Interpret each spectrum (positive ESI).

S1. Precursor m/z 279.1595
81.0707[0.030],
120.0810[0.067],
121.0293[0.047] C7H5O2+,
123.0813[0.034],
148.0760[0.041],
149.0238[1.000] C8H5O3+,
150.0273[0.092],
205.0877[0.033],
218.1911[0.160],
221.1898[0.086],
263.2026[0.070]
Assignment: [M+H]+ of C16H22O4; a weak lead is Dibutyl phthalate, CCCCOC(=O)c1ccccc1C(=O)OCCCC or something close to it. Class: Benzene and substituted derivatives. Observed at 13.0 min.
Chance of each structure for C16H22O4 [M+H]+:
- Dibutyl phthalate, CCCCOC(=O)c1ccccc1C(=O)OCCCC, p=36%
- Diisobutyl phthalate, CC(C)COC(=O)c1ccccc1C(=O)OCC(C)C, p=6%
- Octyl hydrogen phthalate, CCCCCCCCOC(=O)c1ccccc1C(=O)O, p=4%
- 2-O-butan-2-yl 1-O-butyl benzene-1,2-dicarboxylate, CCCCOC(=O)c1ccccc1C(=O)OC(C)CC, p=4%
- something else, p=50%

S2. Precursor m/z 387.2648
83.0850[0.052] C6H11+,
132.0813[0.098] C9H10N+,
150.0917[0.141] C9H12NO+,
160.0760[1.000] C10H10NO+,
161.0792[0.081],
167.1438[0.277] C11H19O+,
205.0972[0.287] C11H13N2O2+,
300.1971[0.153],
329.1718[0.076],
342.2052[0.063] C21H28NO3+ loss of C2H7N,
342.2422[0.211] C22H32NO2+ loss of CH3NO
Assignment: C23H35N2O3+; most likely C23H34N2O3 as [M+H]+. No structure assigned. Observed at 13.2 min.

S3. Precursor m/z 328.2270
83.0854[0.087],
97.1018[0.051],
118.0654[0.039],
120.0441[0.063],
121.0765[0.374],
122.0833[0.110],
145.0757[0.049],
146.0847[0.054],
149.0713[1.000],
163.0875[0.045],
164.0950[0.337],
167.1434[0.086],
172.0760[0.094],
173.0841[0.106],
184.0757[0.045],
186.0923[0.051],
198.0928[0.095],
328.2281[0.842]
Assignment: The ion is C21H30NO2+. This scan alone may not settle the call. Much of the strong signal is not assigned to this ion. Observed at 12.9 min.

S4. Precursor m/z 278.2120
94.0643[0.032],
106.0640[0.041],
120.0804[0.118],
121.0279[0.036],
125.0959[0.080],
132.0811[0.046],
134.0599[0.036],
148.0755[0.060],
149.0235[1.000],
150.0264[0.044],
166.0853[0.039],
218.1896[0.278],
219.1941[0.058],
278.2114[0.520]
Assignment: Best ion formula, uncertain: C17H28NO2+. The call may need more than this one scan. Much of the strong signal is not assigned to this ion. Observed at 13.0 min.

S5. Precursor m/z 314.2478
120.0439[0.014] C7H6NO+,
144.0805[0.014] C10H10N+,
173.0835[0.180] C11H11NO+•,
174.0878[0.030],
184.0757[0.006],
186.0913[0.049] C12H12NO+,
187.0985[0.015],
198.0918[0.006],
200.1067[0.009] C13H14NO+,
312.2323[0.092],
314.2478[1.000] C21H32NO+ (precursor)
Assignment: Likely 3-methyl-2-undecyl-1H-quinolin-4-one, CCCCCCCCCCCc1[nH]c2ccccc2c(=O)c1C or a close isomer (C21H31NO, [M+H]+). Class: Quinolines and derivatives. Observed at 13.1 min.
Chance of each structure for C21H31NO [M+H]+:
- 3-methyl-2-undecyl-1H-quinolin-4-one, CCCCCCCCCCCc1[nH]c2ccccc2c(=O)c1C, p=70%
- something else, p=30%

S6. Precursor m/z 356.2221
173.0852[0.073],
176.0725[0.053],
198.0906[0.063] C13H12NO+,
300.1961[1.000] C19H26NO2+ loss of C3H4O,
301.1996[0.185],
356.2224[0.427] C22H30NO3+ (precursor)
Assignment: Best ion formula, uncertain: C22H30NO3+. Class: Quinolines and derivatives. Observed at 13.1 min.

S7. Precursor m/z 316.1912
79.0542[0.055] C6H7+,
81.0334[0.351] C5H5O+,
81.0692[0.058] C6H9+,
95.0492[0.113] C6H7O+,
95.0850[0.066] C7H11+,
97.1018[0.105] C7H13+,
107.0855[0.053] C8H11+,
120.0446[0.366] C7H6NO+,
161.1316[0.090] C12H17+,
173.0833[0.123] C11H11NO+•,
179.1431[1.000] C12H19O+,
180.1471[0.125],
314.2484[0.832]
Assignment: C19H26NO3+; most likely C19H25NO3 as [M+H]+. No structure assigned. Observed at 13.6 min.

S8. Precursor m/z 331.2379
83.0856[0.027],
91.0537[0.037],
94.0654[0.049] C6H8N+,
97.1012[0.028],
121.0759[0.316] C7H9N2+,
122.0837[0.141] C7H10N2+•,
123.0889[0.017],
135.0909[0.016],
136.1019[0.015],
145.0766[0.054] C9H9N2+,
146.0837[0.048],
147.0909[0.022],
149.0712[0.951] C8H9N2O+,
150.0748[0.081],
163.0870[0.038] C9H11N2O+,
164.0945[0.301] C9H12N2O+•,
165.0993[0.029],
167.1434[0.047] C11H19O+,
329.1730[0.154],
329.2311[0.039],
329.2683[0.056],
331.2382[1.000] C20H31N2O2+ (precursor)
Assignment: Best ion formula, uncertain: C20H31N2O2+. Observed at 12.9 min.

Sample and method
Sample origin: Burkholderia thailandensis
Mass spectrometer: impact II
Study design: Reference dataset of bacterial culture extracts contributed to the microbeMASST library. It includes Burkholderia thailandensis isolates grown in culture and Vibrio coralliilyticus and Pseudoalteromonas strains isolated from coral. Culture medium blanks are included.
Material: bacterial culture extract
